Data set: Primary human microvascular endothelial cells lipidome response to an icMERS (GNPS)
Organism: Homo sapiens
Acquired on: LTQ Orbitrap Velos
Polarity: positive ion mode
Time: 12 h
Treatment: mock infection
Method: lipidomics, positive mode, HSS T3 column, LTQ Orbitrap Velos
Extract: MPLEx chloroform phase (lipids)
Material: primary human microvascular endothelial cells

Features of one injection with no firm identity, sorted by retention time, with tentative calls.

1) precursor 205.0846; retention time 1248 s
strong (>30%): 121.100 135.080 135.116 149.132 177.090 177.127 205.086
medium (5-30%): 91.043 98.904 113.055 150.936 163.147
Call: Best ion formula, uncertain: C12H13O3+.

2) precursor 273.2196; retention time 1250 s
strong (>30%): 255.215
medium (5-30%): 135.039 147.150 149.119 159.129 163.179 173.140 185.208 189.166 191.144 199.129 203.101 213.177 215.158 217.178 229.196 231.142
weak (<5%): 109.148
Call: Ion formula C19H29O+; adduct and structure open. This scan alone may not settle the call. Some main peaks are unassigned, so the spectrum may be mixed.

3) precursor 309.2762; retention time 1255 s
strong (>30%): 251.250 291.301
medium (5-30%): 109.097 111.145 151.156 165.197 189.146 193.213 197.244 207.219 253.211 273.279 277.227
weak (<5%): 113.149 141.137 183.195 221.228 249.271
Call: Ion formula C20H37O2+; adduct and structure open. This scan alone may not settle the call. Some main peaks are unassigned, so the spectrum may be mixed.

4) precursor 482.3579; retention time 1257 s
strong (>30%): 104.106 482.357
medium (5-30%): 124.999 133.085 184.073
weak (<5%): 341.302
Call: Probably LPC O-16:0, C24H52NO6P, as [M+H]+.
Fragment ions: 104.106: C5H14NO+ | 124.999: C2H6O4P+ | 184.073: C5H15NO4P+ | 341.302: C21H41O3+ | 482.357: C24H53NO6P+ precursor

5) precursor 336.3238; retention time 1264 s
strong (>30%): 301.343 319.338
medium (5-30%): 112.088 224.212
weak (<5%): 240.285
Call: Ion formula C22H42NO+; adduct and structure open. This scan alone may not settle the call. Some main peaks are unassigned, so the spectrum may be mixed.

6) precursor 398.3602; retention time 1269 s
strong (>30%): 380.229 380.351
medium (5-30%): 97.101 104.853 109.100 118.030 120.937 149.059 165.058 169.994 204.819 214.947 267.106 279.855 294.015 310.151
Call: Ion formula C24H48NO3+; adduct and structure open.

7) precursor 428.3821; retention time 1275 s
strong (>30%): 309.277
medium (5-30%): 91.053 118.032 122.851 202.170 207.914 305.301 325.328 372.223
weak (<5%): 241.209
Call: Tentative formulas, best first: C24H50N3O3+ (score 0.19, explains 36%).

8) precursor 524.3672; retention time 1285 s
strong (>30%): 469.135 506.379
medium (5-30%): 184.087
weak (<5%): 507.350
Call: Best ion formula, uncertain: C26H55NO7P+. Some main peaks are unassigned, so the spectrum may be mixed.

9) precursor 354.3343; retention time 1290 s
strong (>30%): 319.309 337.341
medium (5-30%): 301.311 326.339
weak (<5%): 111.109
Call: Best ion formula, uncertain: C22H44NO2+. Some main peaks are unassigned, so the spectrum may be mixed.

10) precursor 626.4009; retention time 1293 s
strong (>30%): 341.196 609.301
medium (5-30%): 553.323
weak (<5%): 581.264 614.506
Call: Ion formula C37H56NO7+; adduct and structure open. This scan alone may not settle the call. Some main peaks are unassigned, so the spectrum may be mixed.

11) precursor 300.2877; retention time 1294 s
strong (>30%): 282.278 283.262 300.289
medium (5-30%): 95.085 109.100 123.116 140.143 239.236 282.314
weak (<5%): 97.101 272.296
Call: [M+H]+ of C18H37NO2; a weak lead is Palmitoylethanolamide, CCCCCCCCCCCCCCCC(=O)NCCO or something close to it. Likely class: Organonitrogen compounds.
Structure candidates for C18H37NO2 [M+H]+, most likely first: Palmitoylethanolamide, CCCCCCCCCCCCCCCC(=O)NCCO: 0.59 | 2-aminoethyl hexadecanoate, CCCCCCCCCCCCCCCC(=O)OCCN: 0.03 | other: 0.38
Fragment ions: 95.085: C7H11+ | 97.101: C7H13+ | 109.100: C8H13+ | 123.116: C9H15+ | 140.143: C9H18N+ | 239.236: C16H31O+ loss of C2H7NO | 282.278: C18H36NO+ loss of H2O | 283.262: C18H35O2+ loss of NH3 | 300.289: C18H38NO2+ precursor

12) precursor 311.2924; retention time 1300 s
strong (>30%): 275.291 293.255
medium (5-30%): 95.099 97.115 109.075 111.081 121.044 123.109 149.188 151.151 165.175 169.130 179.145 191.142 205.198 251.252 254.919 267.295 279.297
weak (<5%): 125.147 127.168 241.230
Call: Best ion formula, uncertain: C20H39O2+. Some main peaks are unassigned, so the spectrum may be mixed.

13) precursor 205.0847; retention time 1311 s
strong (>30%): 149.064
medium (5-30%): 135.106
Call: Best ion formula, uncertain: C12H13O3+. Some main peaks are unassigned, so the spectrum may be mixed.

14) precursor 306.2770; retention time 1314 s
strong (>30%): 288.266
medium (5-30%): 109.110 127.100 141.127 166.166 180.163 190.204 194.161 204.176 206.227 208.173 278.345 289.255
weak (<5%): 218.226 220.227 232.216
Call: Ion formula C20H36NO+; adduct and structure open.

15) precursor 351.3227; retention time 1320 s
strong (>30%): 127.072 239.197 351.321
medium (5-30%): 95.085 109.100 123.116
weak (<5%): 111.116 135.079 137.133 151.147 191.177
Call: Low-mass fragments fit 151.147 C11H19+, 123.116 C9H15+, 109.100 C8H13+, 95.085 C7H11+.
